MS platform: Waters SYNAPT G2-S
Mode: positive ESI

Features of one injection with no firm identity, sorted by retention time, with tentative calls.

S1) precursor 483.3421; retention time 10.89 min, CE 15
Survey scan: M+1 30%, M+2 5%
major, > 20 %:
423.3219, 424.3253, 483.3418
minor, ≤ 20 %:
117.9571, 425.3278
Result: C29H48NaO4+; most likely C29H48O4 as [M+Na]+. No structure assigned. This scan alone may not settle the call.
Ranked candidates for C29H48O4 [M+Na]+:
- CC(=O)OC1CCC2(C)C3CCC4(C)C(C(C)CCCC(C)C)CCC4C3CC(=O)C2(O)C1 (0.15)
- not listed (0.85)
Peak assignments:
- 483.3418: C29H48NaO4+ (precursor)
- 423.3219: C27H44NaO2+ (C2H4O2 lost)

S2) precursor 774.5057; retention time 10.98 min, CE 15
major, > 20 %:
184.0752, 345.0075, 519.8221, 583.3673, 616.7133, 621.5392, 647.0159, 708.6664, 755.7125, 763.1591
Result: A weak lead: PC 36:7;O, C44H74NO9P, [M+H-H2O]+. The spectrum may be mixed.

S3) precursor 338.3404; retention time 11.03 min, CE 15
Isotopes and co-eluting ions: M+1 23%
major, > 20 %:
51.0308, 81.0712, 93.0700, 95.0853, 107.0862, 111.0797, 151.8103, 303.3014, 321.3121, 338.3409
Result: Ion formula C22H44NO+; adduct and structure open. This scan alone may not settle the call. Much of the strong signal is not assigned to this ion.

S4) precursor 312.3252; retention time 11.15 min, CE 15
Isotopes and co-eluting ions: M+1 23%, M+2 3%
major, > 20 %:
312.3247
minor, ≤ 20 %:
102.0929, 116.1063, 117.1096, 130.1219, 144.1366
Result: C20H42NO+; most likely C20H41NO as [M+H]+. No structure assigned. Class: Fatty Acyls. This scan alone may not settle the call.
Ranked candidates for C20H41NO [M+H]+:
- N,N-dimethyloctadecanamide, CCCCCCCCCCCCCCCCCC(=O)N(C)C (0.30)
- not listed (0.70)
Peak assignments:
- 312.3247: C20H42NO+ (precursor)
- 130.1219: C7H16NO+
- 116.1063: C6H14NO+

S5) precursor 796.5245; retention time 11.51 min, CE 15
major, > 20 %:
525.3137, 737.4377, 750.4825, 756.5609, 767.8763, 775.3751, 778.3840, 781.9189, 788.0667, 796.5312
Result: Best ion formula, uncertain: C42H80KNO8P+. This ion alone may not settle the call. The spectrum may be mixed.

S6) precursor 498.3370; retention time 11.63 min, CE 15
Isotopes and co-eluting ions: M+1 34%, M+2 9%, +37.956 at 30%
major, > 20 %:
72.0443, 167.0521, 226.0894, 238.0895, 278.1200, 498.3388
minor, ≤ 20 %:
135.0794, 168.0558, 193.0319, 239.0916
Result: Best ion formula, uncertain: C31H48NO2S+.
Peak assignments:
- 498.3388: C31H48NO2S+ (precursor)
- 278.1200: C15H20NO2S+
- 238.0895: C12H16NO2S+
- 226.0894: C11H16NO2S+
- 193.0319: C10H9O2S+
- 167.0521: C9H11OS+
- 72.0443: C3H6NO+

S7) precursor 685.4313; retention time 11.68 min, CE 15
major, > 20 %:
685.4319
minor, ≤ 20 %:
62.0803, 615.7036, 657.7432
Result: Ion formula C42H63NaO4P+; adduct and structure open. This ion alone may not settle the call. The spectrum may be mixed.

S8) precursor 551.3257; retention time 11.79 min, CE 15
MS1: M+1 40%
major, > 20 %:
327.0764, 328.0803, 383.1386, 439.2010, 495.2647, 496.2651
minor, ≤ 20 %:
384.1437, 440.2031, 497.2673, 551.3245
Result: [M+H]+ of C34H47O4P; best candidate, uncertain: bis(2,4-ditert-butylphenyl) phenyl phosphate, CC(C)(C)c1ccc(OP(=O)(Oc2ccccc2)Oc2ccc(C(C)(C)C)cc2C(C)(C)C)c(C(C)(C)C)c1. Class: Organic phosphoric acids and derivatives.
Ranked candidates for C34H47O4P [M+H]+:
- bis(2,4-ditert-butylphenyl) phenyl phosphate, CC(C)(C)c1ccc(OP(=O)(Oc2ccccc2)Oc2ccc(C(C)(C)C)cc2C(C)(C)C)c(C(C)(C)C)c1 (0.66)
- not listed (0.34)
Peak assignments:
- 551.3245: C34H48O4P+ (precursor)
- 495.2647: C30H40O4P+ (C4H8 lost)
- 439.2010: C26H32O4P+
- 383.1386: C22H24O4P+
- 327.0764: C18H16O4P+

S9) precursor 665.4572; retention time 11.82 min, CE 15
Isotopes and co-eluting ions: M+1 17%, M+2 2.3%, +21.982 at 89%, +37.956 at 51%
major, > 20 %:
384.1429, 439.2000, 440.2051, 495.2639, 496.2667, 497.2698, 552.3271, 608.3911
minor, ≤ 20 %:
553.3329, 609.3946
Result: Best ion formula, uncertain: C42H64O4P+. The selected precursor is its M+2 isotope peak.

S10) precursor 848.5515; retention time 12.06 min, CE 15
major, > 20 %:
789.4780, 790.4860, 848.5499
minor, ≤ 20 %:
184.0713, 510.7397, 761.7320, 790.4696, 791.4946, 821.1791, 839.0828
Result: Neutral losses: C3H9N to 789.4780. The spectrum may be mixed.

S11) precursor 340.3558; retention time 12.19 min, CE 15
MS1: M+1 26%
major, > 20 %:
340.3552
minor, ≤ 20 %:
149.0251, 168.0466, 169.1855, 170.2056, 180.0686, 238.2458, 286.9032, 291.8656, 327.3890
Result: Ion formula C22H46NO+; adduct and structure open. This scan alone may not settle the call.

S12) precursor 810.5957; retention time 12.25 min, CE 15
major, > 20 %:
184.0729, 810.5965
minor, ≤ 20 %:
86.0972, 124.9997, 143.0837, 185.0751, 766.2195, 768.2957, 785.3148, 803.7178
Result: C46H85NO8P+; most likely C46H84NO8P as [M+H]+. No structure assigned. This scan alone may not settle the call. The spectrum may be mixed.
Peak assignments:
- 810.5965: C46H85NO8P+ (precursor)
- 184.0729: C5H15NO4P+
- 124.9997: C2H6O4P+
- 86.0972: C5H12N+

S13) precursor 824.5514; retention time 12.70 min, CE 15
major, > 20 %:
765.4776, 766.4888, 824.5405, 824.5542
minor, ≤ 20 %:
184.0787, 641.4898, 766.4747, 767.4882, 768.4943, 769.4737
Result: Best ion formula, uncertain: C44H84KNO8P+. This ion alone may not settle the call. The spectrum may be mixed.

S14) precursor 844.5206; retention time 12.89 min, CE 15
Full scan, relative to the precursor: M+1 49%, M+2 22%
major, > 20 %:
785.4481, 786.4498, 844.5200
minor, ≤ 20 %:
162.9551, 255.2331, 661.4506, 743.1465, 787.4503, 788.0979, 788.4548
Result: A weak lead: PC 38:6, C46H80NO8P, [M+K]+. This ion alone may not settle the call.
Peak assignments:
- 844.5200: C46H80KNO8P+ (precursor)
- 785.4481: C43H71KO8P+ (C3H9N lost)

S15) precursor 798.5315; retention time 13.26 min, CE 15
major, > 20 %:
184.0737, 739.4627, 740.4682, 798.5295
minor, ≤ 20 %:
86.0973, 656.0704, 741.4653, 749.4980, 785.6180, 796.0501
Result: Neutral losses: C3H9N to 739.4627. The spectrum may be mixed.
